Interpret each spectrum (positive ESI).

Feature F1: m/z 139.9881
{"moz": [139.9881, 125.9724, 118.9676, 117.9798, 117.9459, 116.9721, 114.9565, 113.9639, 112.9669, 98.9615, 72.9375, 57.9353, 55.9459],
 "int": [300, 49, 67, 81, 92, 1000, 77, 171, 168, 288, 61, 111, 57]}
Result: Likely inorganic or metal-containing ion. RT = 258 s

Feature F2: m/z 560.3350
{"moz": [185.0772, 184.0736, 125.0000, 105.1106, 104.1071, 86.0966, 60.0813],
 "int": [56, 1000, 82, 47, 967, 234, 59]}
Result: C28H51NO8P+; most likely C28H50NO8P as [M+H]+. No structure assigned. Class: Glycerophospholipids. RT = 256 s.
Peak assignments: 184.0736 C5H15NO4P+; 125.0000 C2H6O4P+; 104.1071 C5H14NO+; 86.0966 C5H12N+; 60.0813 C3H10N+

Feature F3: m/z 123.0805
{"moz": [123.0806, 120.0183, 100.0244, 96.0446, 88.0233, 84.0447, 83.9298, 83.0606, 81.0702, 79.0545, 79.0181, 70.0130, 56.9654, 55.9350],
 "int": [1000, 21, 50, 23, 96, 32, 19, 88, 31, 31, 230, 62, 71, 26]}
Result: C8H11O+; most likely C8H10O as [M+H]+. No structure assigned. RT = 260 s

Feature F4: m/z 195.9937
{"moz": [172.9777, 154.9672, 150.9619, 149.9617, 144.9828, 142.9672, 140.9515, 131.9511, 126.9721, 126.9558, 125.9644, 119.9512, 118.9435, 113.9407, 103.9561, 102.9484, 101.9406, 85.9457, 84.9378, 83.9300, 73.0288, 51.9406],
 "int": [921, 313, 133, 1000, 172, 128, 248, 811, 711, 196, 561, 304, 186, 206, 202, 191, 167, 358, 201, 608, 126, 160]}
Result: Likely inorganic or metal-containing ion. RT = 258 s

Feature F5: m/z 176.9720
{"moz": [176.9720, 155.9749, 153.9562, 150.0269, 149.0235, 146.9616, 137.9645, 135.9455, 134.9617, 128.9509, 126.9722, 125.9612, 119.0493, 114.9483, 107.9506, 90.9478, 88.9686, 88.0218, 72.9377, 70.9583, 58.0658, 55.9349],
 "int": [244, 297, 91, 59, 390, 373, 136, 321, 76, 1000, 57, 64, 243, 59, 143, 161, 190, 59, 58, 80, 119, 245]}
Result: Likely inorganic or metal-containing ion. A better scan would help confirm this. RT = 255 s

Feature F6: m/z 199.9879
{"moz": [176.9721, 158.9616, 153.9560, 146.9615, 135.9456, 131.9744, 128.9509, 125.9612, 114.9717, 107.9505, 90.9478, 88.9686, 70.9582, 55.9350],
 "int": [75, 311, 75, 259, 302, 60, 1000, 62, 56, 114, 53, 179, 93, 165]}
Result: Likely inorganic or metal-containing ion. RT = 252 s

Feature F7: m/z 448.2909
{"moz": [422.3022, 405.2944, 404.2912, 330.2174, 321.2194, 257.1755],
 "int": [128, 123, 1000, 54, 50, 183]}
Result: Best ion formula, uncertain: C22H42NO8+. A better scan would help confirm this. Some main peaks are unassigned, so the spectrum may be mixed. RT = 255 s

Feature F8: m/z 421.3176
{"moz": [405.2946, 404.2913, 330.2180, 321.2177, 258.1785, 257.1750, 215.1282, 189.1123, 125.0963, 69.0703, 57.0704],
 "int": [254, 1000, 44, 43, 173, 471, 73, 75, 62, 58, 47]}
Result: Precursor loses NH3 to 404.2913. Small ions: 125.0963 C8H13O+, 69.0703 C5H9+. RT = 256 s

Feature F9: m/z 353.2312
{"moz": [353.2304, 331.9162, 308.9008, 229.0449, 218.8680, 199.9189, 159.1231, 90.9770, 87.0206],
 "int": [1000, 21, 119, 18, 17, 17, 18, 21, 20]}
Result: Best ion formula, uncertain: C18H34NaO5+. A better scan would help confirm this. RT = 256 s

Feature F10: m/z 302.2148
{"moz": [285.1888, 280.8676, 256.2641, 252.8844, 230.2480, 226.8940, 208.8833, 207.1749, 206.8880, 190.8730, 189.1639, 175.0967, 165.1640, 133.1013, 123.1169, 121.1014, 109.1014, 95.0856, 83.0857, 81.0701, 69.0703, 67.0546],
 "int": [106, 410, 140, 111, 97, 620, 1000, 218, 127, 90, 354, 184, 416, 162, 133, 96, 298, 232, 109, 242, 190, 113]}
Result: Precursor loses NH3 to 285.1888. Small ions: 165.1640 C12H21+, 123.1169 C9H15+, 109.1014 C8H13+, 95.0856 C7H11+, 83.0857 C6H11+, 81.0701 C6H9+, 69.0703 C5H9+, 67.0546 C5H7+. RT = 252 s

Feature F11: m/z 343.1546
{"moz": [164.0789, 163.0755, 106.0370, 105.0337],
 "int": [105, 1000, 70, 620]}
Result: [M+H]+ of C20H22O5; best candidate, uncertain: Di(propylene glycol) dibenzoate, CC(COCC(C)OC(=O)c1ccccc1)OC(=O)c1ccccc1. Class: Benzene and substituted derivatives. RT = 262 s.
Peak assignments: 163.0755 C10H11O2+; 105.0337 C7H5O+
Chance of each structure for C20H22O5 [M+H]+: Di(propylene glycol) dibenzoate, CC(COCC(C)OC(=O)c1ccccc1)OC(=O)c1ccccc1: 60%; 2-(2-benzoyloxypropoxy)propyl benzoate, CC(COC(=O)c1ccccc1)OCC(C)OC(=O)c1ccccc1: 11%; 3-(3-benzoyloxypropoxy)propyl benzoate, O=C(OCCCOCCCOC(=O)c1ccccc1)c1ccccc1: 10%; 2-(1-benzoyloxypropan-2-yloxy)propyl benzoate, CC(COC(=O)c1ccccc1)OC(C)COC(=O)c1ccccc1: 9%; none of these: 10%

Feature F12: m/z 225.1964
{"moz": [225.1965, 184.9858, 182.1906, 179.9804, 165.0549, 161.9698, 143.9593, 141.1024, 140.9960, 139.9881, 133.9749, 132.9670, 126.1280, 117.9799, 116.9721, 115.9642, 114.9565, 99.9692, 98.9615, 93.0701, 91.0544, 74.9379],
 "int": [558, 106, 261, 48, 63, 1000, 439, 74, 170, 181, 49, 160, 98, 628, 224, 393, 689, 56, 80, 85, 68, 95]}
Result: The ion is C13H25N2O+. A better scan would help confirm this. Some main peaks are unassigned, so the spectrum may be mixed. RT = 258 s

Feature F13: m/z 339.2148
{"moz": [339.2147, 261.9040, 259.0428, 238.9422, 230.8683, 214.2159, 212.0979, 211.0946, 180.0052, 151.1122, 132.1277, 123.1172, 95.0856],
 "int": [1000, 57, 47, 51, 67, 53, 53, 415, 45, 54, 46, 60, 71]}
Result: C17H32NaO5+; most likely C17H32O5 as [M+Na]+. No structure assigned. A better scan would help confirm this. RT = 268 s.
Peak assignments: 339.2147 C17H32NaO5+ (precursor); 211.0946 C9H16NaO4+; 151.1122 C10H15O+; 123.1172 C9H15+; 95.0856 C7H11+
Chance of each structure for C17H32O5 [M+Na]+: CCC(CCC(C)O)COC(=O)CCCCCCCC(=O)O (in silico): 10%; O=C(O)CCCCCCCC(=O)OCCCCCCCCO (in silico): 6%; none of these: 84%

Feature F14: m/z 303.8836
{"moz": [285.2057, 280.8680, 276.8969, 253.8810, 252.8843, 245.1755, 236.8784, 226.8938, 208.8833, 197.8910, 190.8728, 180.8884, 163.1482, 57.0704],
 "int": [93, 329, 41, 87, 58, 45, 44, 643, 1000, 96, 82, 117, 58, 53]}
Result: Likely inorganic or metal-containing ion. RT = 262 s

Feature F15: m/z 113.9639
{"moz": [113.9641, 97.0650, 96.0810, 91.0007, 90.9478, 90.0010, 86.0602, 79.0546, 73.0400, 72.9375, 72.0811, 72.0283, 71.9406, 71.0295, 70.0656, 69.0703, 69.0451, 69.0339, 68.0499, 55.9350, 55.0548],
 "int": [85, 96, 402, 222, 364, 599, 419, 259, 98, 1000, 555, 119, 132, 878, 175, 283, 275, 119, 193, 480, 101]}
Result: Not annotated. RT = 261 s

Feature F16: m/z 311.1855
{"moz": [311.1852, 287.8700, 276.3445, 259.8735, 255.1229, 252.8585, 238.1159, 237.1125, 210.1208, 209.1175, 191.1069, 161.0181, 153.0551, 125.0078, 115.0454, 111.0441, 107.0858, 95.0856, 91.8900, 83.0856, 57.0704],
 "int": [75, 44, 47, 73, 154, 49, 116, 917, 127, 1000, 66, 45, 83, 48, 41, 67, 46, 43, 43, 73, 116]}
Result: C17H27O5+; most likely C17H26O5 as [M+H]+. No structure assigned. RT = 264 s.
Peak assignments: 311.1852 C17H27O5+ (precursor); 255.1229 C13H19O5+ (loss of C4H8); 237.1125 C13H17O4+ (loss of C4H10O); 209.1175 C12H17O3+; 191.1069 C12H15O2+; 153.0551 C8H9O3+; 111.0441 C6H7O2+; 107.0858 C8H11+; 95.0856 C7H11+; 83.0856 C6H11+; 57.0704 C4H9+

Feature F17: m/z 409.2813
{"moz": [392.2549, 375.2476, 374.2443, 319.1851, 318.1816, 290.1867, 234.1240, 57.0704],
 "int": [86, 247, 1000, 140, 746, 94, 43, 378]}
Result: C21H37N4O4+; most likely C21H33N3O4 as [M+NH4]+. No structure assigned. RT = 263 s.
Peak assignments: 392.2549 C21H34N3O4+ (loss of NH3); 374.2443 C21H32N3O3+ (loss of H2O + NH3); 290.1867 C16H24N3O2+; 234.1240 C12H16N3O2+; 57.0704 C4H9+
Chance of each structure for C21H33N3O4 [M+NH4]+: CC(C)(C)C(=O)Nc1cc(NC(=O)C(C)(C)C)c(O)c(NC(=O)C(C)(C)C)c1 (in silico): 19%; none of these: 81%

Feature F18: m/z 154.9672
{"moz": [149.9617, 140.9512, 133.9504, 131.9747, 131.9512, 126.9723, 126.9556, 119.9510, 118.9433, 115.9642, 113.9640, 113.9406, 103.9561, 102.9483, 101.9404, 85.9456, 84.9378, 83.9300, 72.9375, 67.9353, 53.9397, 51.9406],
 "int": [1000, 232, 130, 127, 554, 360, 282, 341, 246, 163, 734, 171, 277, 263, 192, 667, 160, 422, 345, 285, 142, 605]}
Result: Likely inorganic or metal-containing ion. RT = 258 s

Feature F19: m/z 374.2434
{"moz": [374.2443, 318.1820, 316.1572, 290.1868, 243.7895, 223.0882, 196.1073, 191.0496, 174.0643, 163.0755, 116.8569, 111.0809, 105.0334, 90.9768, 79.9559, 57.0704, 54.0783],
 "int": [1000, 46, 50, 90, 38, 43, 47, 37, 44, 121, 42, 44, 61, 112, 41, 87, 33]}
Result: Best ion formula, uncertain: C21H32N3O3+. This ion alone may not settle the call. RT = 264 s.
Peak assignments: 374.2443 C21H32N3O3+ (precursor); 318.1820 C17H24N3O3+ (loss of C4H8); 290.1868 C16H24N3O2+ (loss of C5H8O); 163.0755 C10H11O2+; 111.0809 C7H11O+; 105.0334 C7H5O+; 57.0704 C4H9+

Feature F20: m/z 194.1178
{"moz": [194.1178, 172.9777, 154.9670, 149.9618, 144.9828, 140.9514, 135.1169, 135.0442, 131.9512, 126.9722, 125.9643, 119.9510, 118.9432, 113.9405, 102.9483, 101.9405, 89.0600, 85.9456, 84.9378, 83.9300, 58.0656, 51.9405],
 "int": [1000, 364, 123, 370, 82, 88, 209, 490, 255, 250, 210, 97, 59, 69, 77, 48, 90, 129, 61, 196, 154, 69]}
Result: The ion is C11H16NO2+. A better scan would help confirm this. Some main peaks are unassigned, so the spectrum may be mixed. RT = 264 s

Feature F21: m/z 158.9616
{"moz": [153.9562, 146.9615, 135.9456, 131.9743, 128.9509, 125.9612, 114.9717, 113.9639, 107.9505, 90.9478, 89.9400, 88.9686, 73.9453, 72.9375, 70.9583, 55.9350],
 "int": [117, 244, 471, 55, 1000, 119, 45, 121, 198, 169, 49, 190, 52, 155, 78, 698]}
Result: Likely inorganic or metal-containing ion. RT = 261 s

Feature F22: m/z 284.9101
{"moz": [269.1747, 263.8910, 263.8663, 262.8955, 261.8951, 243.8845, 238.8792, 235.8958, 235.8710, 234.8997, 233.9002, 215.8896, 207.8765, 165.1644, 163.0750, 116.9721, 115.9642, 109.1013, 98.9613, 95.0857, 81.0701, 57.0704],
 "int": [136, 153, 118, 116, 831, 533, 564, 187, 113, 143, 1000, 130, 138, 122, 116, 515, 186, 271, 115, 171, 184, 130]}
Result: Likely inorganic or metal-containing ion. RT = 250 s

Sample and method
Source: Mus musculus
MS platform: Q Exactive
Study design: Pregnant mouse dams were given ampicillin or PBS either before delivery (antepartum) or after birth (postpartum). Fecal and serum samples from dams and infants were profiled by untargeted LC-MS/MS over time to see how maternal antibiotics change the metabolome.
Method: C18 positive mode DDA Q Exactive
Material: serum
Study: Maternal Infant Mouse Antibiotics
Accession: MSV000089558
